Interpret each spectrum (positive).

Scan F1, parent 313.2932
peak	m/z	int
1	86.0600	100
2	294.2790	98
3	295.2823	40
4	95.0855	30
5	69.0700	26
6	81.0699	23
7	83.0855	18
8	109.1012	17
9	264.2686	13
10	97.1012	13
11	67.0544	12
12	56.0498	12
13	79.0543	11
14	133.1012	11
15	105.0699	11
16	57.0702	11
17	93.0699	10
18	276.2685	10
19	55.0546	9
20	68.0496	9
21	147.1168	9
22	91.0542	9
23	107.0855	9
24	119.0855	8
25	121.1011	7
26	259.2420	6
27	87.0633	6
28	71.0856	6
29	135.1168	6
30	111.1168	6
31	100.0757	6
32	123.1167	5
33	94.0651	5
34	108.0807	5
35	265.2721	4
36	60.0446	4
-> Best ion formula, uncertain: C19H38NO2+. The selected precursor is its M+1 isotope peak. Confidence 0.57. tR 6.1 min.

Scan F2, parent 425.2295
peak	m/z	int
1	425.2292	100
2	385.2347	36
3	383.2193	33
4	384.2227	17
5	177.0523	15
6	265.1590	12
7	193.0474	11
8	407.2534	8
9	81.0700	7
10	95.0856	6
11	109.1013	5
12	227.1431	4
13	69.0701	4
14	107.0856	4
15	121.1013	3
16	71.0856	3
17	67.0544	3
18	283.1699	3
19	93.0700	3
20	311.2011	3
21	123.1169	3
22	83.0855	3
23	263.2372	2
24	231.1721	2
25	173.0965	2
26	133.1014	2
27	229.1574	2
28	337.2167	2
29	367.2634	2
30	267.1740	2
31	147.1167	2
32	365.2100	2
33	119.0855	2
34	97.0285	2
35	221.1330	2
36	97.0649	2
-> Best ion formula, uncertain: C24H34NaO5+. Confidence 0.59. tR 6.1 min.
Peak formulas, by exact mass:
  67.0544 C5H7+
  69.0701 C5H9+
  71.0856 C5H11+
  81.0700 C6H9+
  83.0855 C6H11+
  93.0700 C7H9+
  95.0856 C7H11+
  97.0285 C5H5O2+
  97.0649 C6H9O+
  107.0856 C8H11+
  109.1013 C8H13+
  119.0855 C9H11+
  121.1013 C9H13+
  123.1169 C9H15+
  133.1014 C10H13+
  147.1167 C11H15+
  173.0965 C12H13O+
  177.0523 C8H10NaO3+
  193.0474 C8H10NaO4+
  221.1330 C17H17+
  227.1431 C16H19O+
  231.1721 C14H24NaO+
  263.2372 C18H31O+
  265.1590 C19H21O+
  267.1740 C19H23O+
  283.1699 C19H23O2+
  311.2011 C21H27O2+
  337.2167 C23H29O2+ loss of CH5NaO3
  365.2100 C22H30NaO3+ loss of C2H4O2
  383.2193 C22H32NaO4+ loss of C2H2O
  425.2292 precursor

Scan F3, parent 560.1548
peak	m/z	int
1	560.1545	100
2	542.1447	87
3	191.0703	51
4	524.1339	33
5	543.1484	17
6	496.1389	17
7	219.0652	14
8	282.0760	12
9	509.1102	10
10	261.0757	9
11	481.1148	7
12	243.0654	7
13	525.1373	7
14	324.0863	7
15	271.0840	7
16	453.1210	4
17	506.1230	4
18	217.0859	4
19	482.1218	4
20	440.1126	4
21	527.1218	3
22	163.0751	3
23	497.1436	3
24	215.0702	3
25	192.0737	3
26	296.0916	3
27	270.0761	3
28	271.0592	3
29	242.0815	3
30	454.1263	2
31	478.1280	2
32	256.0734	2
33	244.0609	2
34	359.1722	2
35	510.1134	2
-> [M+H]+ of C30H25NO10; a weak lead is COc1cc(O)c2c(c1)C1=CC3=Nc4cc(C)c(-c5cc(OC)cc(O)c5C(=O)O)cc4OC3(O)CC1(C)OC2=O or something close to it. Confidence 0.52. tR 6.1 min.
Possible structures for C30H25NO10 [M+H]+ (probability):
  COc1cc(O)c2c(c1)C1=CC3=Nc4cc(C)c(-c5cc(OC)cc(O)c5C(=O)O)cc4OC3(O)CC1(C)OC2=O (41%)
  something else (59%)
Peak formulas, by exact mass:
  191.0703 C11H11O3+
  217.0859 C13H13O3+
  219.0652 C12H11O4+
  243.0654 C14H11O4+
  261.0757 C14H13O5+
  282.0760 C16H12NO4+
  324.0863 C18H14NO5+
  440.1126 C26H18NO6+
  496.1389 C29H22NO7+ loss of CH2O2 + H2O
  506.1230 C30H20NO7+ loss of 3 H2O
  509.1102 C29H19NO8+•
  524.1339 C30H22NO8+ loss of 2 H2O
  542.1447 C30H24NO9+ loss of H2O
  560.1545 precursor

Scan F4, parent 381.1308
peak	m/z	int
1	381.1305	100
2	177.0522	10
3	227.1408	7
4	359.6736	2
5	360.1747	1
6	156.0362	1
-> C20H22NaO6+; most likely C20H22O6 as [M+Na]+. No structure assigned. tR 6.0 min.

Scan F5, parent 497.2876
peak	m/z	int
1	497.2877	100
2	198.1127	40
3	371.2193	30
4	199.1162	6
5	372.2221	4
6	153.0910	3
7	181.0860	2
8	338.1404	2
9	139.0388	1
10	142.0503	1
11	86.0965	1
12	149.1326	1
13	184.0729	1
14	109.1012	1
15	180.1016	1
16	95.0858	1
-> The ion is C28H42NaO6+. This scan alone may not settle the call. tR 6.1 min.

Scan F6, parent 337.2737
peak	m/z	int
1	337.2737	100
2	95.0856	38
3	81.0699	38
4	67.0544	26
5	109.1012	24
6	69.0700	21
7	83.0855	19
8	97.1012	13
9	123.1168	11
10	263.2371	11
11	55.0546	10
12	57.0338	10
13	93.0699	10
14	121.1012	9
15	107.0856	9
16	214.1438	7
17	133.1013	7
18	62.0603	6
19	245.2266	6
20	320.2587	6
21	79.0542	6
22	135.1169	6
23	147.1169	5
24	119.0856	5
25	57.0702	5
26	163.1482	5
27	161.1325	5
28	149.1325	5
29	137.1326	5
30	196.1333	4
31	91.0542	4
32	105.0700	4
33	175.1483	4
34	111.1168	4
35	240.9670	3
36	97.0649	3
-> Tentatively the lipid MG 18:2 (C21H38O4, [M+H-H2O]+). Confidence 0.70. tR 6.0 min.
Peak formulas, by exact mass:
  55.0546 C4H7+
  57.0338 C3H5O+
  57.0702 C4H9+
  67.0544 C5H7+
  69.0700 C5H9+
  79.0542 C6H7+
  81.0699 C6H9+
  83.0855 C6H11+
  91.0542 C7H7+
  93.0699 C7H9+
  95.0856 C7H11+
  97.0649 C6H9O+
  97.1012 C7H13+
  105.0700 C8H9+
  107.0856 C8H11+
  109.1012 C8H13+
  111.1168 C8H15+
  119.0856 C9H11+
  121.1012 C9H13+
  123.1168 C9H15+
  133.1013 C10H13+
  135.1169 C10H15+
  137.1326 C10H17+
  147.1169 C11H15+
  149.1325 C11H17+
  161.1325 C12H17+
  163.1482 C12H19+
  175.1483 C13H19+
  245.2266 C18H29+ loss of C3H8O3
  263.2371 C18H31O+ loss of C3H6O2
  337.2737 precursor

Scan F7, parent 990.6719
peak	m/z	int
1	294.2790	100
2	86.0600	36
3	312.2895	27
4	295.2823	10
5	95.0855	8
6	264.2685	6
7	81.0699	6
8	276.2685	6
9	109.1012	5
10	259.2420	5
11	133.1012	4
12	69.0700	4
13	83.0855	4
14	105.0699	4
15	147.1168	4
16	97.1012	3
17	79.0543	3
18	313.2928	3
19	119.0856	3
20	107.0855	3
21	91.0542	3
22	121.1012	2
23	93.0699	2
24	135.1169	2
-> Fragments with one fitting formula: 109.1012 C8H13+, 95.0855 C7H11+, 86.0600 C4H8NO+, 81.0699 C6H9+. tR 6.1 min.

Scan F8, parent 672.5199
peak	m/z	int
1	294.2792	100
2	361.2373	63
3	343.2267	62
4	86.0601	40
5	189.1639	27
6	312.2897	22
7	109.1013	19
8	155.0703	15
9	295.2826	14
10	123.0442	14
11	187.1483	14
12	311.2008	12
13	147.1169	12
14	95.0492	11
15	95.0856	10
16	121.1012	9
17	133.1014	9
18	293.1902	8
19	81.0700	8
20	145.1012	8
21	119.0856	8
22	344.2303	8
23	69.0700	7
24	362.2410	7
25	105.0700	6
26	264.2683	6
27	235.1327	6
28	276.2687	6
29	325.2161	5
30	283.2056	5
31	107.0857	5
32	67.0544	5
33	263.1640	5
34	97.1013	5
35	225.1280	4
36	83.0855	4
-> Ranked ion formulas (unconfirmed): C41H70NO6+ (96% of fragment height). Under C41H70NO6+: peaks explained: 361.2373 C22H33O4+, 343.2267 C22H31O3+, 325.2161 C22H29O2+, 312.2897 C19H38NO2+, 311.2008 C21H27O2+, 294.2792 C19H36NO+, 293.1902 C21H25O+, 283.2056 C20H27O+, 276.2687 C19H34N+, 264.2683 C18H34N+, 263.1640 C16H23O3+, 235.1327 C14H19O3+, 225.1280 C16H17O+, 189.1639 C14H21+, 187.1483 C14H19+, 155.0703 C8H11O3+, 147.1169 C11H15+, 145.1012 C11H13+, 133.1014 C10H13+, 123.0442 C7H7O2+, 121.1012 C9H13+, 119.0856 C9H11+, 109.1013 C8H13+, 107.0857 C8H11+, 105.0700 C8H9+, 97.1013 C7H13+, 95.0856 C7H11+, 95.0492 C6H7O+, 83.0855 C6H11+, 81.0700 C6H9+, 69.0700 C5H9+, 67.0544 C5H7+. tR 6.1 min.

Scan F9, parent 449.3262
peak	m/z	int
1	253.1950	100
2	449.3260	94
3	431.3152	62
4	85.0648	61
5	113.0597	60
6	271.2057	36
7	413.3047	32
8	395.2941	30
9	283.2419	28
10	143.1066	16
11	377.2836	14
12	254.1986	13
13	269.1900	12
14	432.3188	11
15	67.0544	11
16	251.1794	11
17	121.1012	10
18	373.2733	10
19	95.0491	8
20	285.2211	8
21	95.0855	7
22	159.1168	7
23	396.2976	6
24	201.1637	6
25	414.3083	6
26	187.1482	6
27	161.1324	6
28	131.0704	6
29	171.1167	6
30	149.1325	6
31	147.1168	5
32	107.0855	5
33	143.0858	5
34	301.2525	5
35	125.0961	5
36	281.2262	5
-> Best ion formula, uncertain: C27H45O5+. Confidence 0.59. tR 6.0 min.
Peak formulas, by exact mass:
  67.0544 C5H7+
  85.0648 C5H9O+
  95.0491 C6H7O+
  95.0855 C7H11+
  107.0855 C8H11+
  113.0597 C6H9O2+
  121.1012 C9H13+
  125.0961 C8H13O+
  131.0704 C6H11O3+
  143.0858 C11H11+
  143.1066 C8H15O2+
  147.1168 C11H15+
  149.1325 C11H17+
  159.1168 C12H15+
  161.1324 C12H17+
  171.1167 C13H15+
  187.1482 C14H19+
  201.1637 C15H21+
  271.2057 C19H27O+
  283.2419 C21H31+
  285.2211 C20H29O+
  301.2525 C21H33O+
  373.2733 C24H37O3+ loss of C3H8O2
  377.2836 C27H37O+ loss of H8O4
  395.2941 C27H39O2+ loss of 3 H2O
  413.3047 C27H41O3+ loss of 2 H2O
  431.3152 C27H43O4+ loss of H2O
  449.3260 precursor

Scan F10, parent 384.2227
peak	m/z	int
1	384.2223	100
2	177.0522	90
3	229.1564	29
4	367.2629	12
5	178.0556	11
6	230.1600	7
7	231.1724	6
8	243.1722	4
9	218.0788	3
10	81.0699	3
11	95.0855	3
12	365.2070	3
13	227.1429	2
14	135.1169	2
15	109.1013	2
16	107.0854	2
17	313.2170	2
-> C22H32NaO4+; most likely C22H32O4 as [M+Na]+. No structure assigned. The selected precursor is its M+1 isotope peak. Confidence 0.92. tR 6.0 min.

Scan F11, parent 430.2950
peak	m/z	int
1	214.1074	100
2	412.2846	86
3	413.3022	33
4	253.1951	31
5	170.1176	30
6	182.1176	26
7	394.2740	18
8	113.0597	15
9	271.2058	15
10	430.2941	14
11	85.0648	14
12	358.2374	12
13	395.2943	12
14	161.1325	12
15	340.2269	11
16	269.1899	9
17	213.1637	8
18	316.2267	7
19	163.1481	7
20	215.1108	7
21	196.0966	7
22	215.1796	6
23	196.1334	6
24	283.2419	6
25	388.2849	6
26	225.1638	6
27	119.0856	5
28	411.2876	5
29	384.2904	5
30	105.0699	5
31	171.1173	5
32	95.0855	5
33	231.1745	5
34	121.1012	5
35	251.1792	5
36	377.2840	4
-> [M+H]+ of C26H39NO4; best candidate, uncertain: CCC(C)c1c(O)c(C(=O)C2C3C(C)CC(C)CC3C=CC2C2(C)OC2C)c(O)n1C. Confidence 0.55. tR 6.0 min.
Possible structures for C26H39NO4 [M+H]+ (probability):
  CCC(C)c1c(O)c(C(=O)C2C3C(C)CC(C)CC3C=CC2C2(C)OC2C)c(O)n1C (55%)
  C=C(C(C)O)C1C=CC2CC(C)CC(C)C2C1C(O)=C1C(=O)C(C(C)CC)N(C)C1=O (6%)
  CC1=CC2CC(C)CC(C)C2C(C(=O)C2=C(O)C(C(C)C)N(C)C2=O)C1C1(C)OC1C (5%)
  CC(C)CC1C(=O)C(=C(O)C2C3C(C)CC(C)CC3C=CC2C2(C)OC2C)C(=O)N1C (3%)
  something else (31%)
Peak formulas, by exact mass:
  85.0648 C5H9O+
  95.0855 C7H11+
  105.0699 C8H9+
  113.0597 C6H9O2+
  119.0856 C9H11+
  121.1012 C9H13+
  161.1325 C12H17+
  163.1481 C12H19+
  170.1176 C9H16NO2+
  171.1173 C13H15+
  182.1176 C10H16NO2+
  196.0966 C10H14NO3+
  196.1334 C11H18NO2+
  213.1637 C16H21+
  214.1074 C10H16NO4+
  215.1796 C16H23+
  225.1638 C17H21+
  231.1745 C16H23O+
  251.1792 C19H23+
  253.1951 C19H25+
  269.1899 C19H25O+
  271.2058 C19H27O+
  283.2419 C21H31+
  316.2267 C20H30NO2+
  340.2269 C22H30NO2+ loss of C4H10O2
  358.2374 C22H32NO3+ loss of C4H8O
  384.2904 C25H38NO2+ loss of CH2O2
  388.2849 C24H38NO3+ loss of C2H2O
  394.2740 C26H36NO2+ loss of 2 H2O
  412.2846 C26H38NO3+ loss of H2O
  430.2941 precursor

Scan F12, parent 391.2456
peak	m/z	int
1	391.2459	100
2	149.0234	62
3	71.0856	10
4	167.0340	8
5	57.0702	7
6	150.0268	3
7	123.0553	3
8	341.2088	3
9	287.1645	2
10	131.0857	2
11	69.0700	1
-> C21H36NaO5+; most likely C21H36O5 as [M+Na]+. No structure assigned. This scan alone may not settle the call. Confidence 0.88. tR 6.2 min.
Peak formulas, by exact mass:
  57.0702 C4H9+
  71.0856 C5H11+
  149.0234 C8H5O3+
  167.0340 C8H7O4+
  391.2459 precursor

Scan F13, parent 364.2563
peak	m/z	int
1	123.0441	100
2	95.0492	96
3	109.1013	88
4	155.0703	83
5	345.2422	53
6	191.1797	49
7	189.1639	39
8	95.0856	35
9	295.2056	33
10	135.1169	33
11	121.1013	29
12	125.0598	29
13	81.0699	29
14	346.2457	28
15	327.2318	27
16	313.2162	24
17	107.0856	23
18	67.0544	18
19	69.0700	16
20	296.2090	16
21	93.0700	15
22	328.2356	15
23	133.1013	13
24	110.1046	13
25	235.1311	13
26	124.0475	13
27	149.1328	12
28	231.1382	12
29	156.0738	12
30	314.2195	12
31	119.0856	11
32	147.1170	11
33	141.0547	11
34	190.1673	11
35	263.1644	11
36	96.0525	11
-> C22H35O4+; most likely C22H34O4 as [M+H]+. No structure assigned. The selected precursor is its M+1 isotope peak. Confidence 0.80. tR 6.0 min.

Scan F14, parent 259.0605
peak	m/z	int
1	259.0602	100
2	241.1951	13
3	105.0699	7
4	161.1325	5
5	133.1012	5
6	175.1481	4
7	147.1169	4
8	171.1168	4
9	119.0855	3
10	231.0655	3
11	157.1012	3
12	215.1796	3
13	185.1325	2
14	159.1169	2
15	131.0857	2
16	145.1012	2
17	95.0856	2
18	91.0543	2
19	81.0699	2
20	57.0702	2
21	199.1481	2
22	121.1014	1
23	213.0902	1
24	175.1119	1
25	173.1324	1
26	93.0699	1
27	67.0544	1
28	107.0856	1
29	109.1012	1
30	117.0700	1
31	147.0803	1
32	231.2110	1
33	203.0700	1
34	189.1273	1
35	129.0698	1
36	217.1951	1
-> Best ion formula, uncertain: C14H11O5+. Another ion of the same compound would help confirm this. tR 6.1 min.

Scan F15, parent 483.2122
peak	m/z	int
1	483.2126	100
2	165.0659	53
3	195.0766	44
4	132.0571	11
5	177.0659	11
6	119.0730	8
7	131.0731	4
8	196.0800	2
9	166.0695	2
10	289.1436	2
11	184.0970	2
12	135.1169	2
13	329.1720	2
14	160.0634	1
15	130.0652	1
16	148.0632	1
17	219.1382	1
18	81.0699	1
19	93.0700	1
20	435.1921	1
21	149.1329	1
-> Best ion formula, uncertain: C26H31N2O7+. Confidence 0.51. tR 6.0 min.
Peak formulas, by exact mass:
  119.0730 C8H9N+•
  132.0571 C9H8O+•
  165.0659 C8H9N2O2+
  177.0659 C9H9N2O2+
  195.0766 C9H11N2O3+
  289.1436 C17H21O4+
  483.2126 precursor

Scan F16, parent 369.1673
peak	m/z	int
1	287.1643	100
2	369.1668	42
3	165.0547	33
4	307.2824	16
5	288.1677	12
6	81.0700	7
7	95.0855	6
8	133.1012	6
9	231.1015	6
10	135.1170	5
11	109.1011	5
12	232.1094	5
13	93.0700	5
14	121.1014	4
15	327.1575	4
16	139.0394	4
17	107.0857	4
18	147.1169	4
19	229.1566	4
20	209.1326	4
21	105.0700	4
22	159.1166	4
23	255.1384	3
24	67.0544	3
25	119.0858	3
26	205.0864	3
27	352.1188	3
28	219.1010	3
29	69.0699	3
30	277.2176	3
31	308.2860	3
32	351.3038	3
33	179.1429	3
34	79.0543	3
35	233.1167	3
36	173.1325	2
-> C20H26NaO5+; most likely C20H26O5 as [M+Na]+. No structure assigned. Confidence 0.78. tR 6.2 min.
Possible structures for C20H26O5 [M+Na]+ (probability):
  COc1cc(C2C(C)C=CC3CCCCC32)oc(=O)c1COC(C)=O (in silico) (9%)
  CC=CC=CCCCCC=Cc1cc(OC)c(COC(C)=O)c(=O)o1 (in silico) (3%)
  something else (88%)
Peak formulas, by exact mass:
  81.0700 C6H9+
  93.0700 C7H9+
  95.0855 C7H11+
  107.0857 C8H11+
  109.1011 C8H13+
  121.1014 C9H13+
  133.1012 C10H13+
  135.1170 C10H15+
  139.0394 C7H7O3+
  165.0547 C9H9O3+
  231.1015 C14H15O3+
  287.1643 C18H23O3+ loss of C2H3NaO2
  327.1575 C18H24NaO4+ loss of C2H2O
  369.1668 precursor

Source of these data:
Source: Alternaria
Mass spectrometer: Q Exactive
Time: 3 weeks
Material: fungal culture extract
Method: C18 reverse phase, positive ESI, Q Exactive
Extract: ethyl acetate
Project: Chemical and Genetic Fungal Diversity
